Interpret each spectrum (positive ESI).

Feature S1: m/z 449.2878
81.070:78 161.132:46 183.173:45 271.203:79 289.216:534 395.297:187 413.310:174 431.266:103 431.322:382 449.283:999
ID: Small ions: 81.070 C6H9+. Observed at 343 s.

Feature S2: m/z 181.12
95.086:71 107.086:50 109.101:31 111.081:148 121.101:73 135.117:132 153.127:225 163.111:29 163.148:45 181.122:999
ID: Small ions: 111.081 C7H11O+, 109.101 C8H13+, 107.086 C8H11+. Observed at 342 s.

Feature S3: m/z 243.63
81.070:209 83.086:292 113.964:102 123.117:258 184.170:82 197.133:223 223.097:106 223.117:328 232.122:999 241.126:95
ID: No annotation. Observed at 352 s.

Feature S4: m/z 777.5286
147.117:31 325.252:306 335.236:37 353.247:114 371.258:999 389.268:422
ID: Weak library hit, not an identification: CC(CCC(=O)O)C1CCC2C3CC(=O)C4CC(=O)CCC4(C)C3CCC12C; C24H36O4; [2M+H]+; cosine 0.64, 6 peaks. Observed at 350 s.

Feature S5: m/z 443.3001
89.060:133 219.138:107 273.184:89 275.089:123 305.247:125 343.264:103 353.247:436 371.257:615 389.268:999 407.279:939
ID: Small ions: 89.060 C4H9O2+. Observed at 343 s.

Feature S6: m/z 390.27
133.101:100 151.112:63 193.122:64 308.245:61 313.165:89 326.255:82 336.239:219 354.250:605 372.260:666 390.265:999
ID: Tentative composition C24H37O4+. What was isolated is the M+1 isotope of that ion. Observed at 330 s.

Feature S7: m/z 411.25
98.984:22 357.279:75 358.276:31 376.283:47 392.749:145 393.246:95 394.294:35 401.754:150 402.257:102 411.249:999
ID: Not annotated. Observed at 345 s.

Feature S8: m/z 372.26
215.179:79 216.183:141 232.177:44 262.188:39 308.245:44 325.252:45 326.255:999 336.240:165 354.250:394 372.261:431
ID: Tentative composition C24H35O3+. What was isolated is the M+1 isotope of that ion. Observed at 345 s.

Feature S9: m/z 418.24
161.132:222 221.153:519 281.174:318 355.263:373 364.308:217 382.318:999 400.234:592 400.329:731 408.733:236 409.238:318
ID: Small ions: 161.132 C12H17+. Observed at 349 s.

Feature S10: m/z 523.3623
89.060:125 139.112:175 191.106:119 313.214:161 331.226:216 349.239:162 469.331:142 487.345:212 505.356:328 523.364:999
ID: Small ions: 139.112 C9H15O+, 89.060 C4H9O2+. Commonly read as 89.060 (polyethylene glycol unit), though other structures fit. Observed at 341 s.

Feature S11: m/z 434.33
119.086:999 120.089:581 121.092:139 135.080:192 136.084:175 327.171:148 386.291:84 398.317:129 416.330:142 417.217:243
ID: Small ions: 135.080 C9H11O+, 119.086 C9H11+. Observed at 353 s.

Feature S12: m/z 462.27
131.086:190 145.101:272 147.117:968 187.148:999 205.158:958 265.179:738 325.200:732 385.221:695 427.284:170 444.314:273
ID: Small ions: 147.117 C11H15+, 145.101 C11H13+, 131.086 C10H11+. Observed at 339 s.

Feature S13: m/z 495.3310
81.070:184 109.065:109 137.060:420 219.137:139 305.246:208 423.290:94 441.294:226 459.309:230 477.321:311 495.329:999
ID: Small ions: 109.065 C7H9O+, 81.070 C6H9+. Observed at 334 s.

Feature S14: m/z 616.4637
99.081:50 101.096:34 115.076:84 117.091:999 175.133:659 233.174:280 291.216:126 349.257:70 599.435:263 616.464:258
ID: Small ions: 117.091 C6H13O2+, 115.076 C6H11O2+. Observed at 337 s.

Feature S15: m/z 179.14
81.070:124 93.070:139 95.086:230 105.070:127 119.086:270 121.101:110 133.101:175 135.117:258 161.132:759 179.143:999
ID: Small ions: 135.117 C10H15+, 133.101 C10H13+, 121.101 C9H13+, 119.086 C9H11+, 105.070 C8H9+. Observed at 353 s.

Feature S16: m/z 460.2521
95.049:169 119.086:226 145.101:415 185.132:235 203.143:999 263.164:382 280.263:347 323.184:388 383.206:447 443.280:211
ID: Small ions: 145.101 C11H13+, 119.086 C9H11+, 95.049 C6H7O+. Observed at 331 s.

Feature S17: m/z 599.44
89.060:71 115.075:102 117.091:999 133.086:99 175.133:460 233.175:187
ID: Small ions: 133.086 C6H13O3+, 117.091 C6H13O2+, 115.075 C6H11O2+, 89.060 C4H9O2+. Observed at 340 s.

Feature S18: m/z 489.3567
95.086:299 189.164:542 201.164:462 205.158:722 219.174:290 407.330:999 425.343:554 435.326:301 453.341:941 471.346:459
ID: Small ions: 95.086 C7H11+. Observed at 332 s.

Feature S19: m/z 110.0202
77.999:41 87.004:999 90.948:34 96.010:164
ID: Reads as magnesium adduct ion (MgC2H4N3O+). (p = 0.92). Observed at 343 s.

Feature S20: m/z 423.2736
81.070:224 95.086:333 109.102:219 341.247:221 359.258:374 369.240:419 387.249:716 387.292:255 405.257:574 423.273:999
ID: Small ions: 109.102 C8H13+, 95.086 C7H11+, 81.070 C6H9+. Observed at 331 s.

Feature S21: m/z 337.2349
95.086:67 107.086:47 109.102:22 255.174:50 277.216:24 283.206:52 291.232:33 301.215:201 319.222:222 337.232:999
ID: Small ions: 109.102 C8H13+, 107.086 C8H11+, 95.086 C7H11+. Observed at 330 s.

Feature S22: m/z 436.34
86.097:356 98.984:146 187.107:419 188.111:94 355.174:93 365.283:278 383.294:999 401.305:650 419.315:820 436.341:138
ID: Small ions: 86.097 C5H12N+. Commonly read as 86.097 (leucine or isoleucine immonium), though other structures fit. Observed at 337 s.

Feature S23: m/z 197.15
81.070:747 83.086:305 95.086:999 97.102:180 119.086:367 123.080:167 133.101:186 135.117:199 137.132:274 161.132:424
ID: Not annotated. Observed at 352 s.

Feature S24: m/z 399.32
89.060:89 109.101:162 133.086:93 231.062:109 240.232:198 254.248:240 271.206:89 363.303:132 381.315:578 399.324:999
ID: Small ions: 133.086 C6H13O3+, 109.101 C8H13+, 89.060 C4H9O2+. Commonly read as 133.086 (polyethylene glycol unit), 89.060 (polyethylene glycol unit), though other structures fit. Observed at 349 s.

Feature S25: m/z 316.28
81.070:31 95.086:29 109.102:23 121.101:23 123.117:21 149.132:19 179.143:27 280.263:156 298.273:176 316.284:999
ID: Small ions: 109.102 C8H13+, 95.086 C7H11+, 81.070 C6H9+. Observed at 349 s.

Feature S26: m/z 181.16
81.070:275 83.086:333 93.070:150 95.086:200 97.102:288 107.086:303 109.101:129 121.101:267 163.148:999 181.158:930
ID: Small ions: 163.148 C12H19+, 121.101 C9H13+, 109.101 C8H13+, 107.086 C8H11+, 97.102 C7H13+, 95.086 C7H11+, 93.070 C7H9+, 83.086 C6H11+, 81.070 C6H9+. Observed at 335 s.

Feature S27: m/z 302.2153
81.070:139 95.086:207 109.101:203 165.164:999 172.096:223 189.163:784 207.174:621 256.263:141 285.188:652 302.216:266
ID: Small ions: 165.164 C12H21+, 109.101 C8H13+, 95.086 C7H11+, 81.070 C6H9+. Observed at 330 s.

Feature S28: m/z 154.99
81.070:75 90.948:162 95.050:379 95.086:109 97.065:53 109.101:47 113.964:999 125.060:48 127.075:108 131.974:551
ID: Reads as iron adduct ion (FeC4H7N2O+). (p = 0.90). Observed at 329 s.

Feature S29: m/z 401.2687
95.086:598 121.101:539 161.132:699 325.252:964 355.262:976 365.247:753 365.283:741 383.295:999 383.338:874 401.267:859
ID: Small ions: 161.132 C12H17+, 121.101 C9H13+, 95.086 C7H11+. Observed at 335 s.

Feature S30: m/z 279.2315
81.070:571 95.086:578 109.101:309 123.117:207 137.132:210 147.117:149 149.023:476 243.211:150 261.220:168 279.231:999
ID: Small ions: 147.117 C11H15+, 137.132 C10H17+, 123.117 C9H15+, 109.101 C8H13+, 95.086 C7H11+, 81.070 C6H9+. Observed at 331 s.

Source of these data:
Organism: Homo sapiens
Acquired on: Q Exactive
Sample metadata: material: feces; method: Q Exactive
Title: AMG SeedGrant
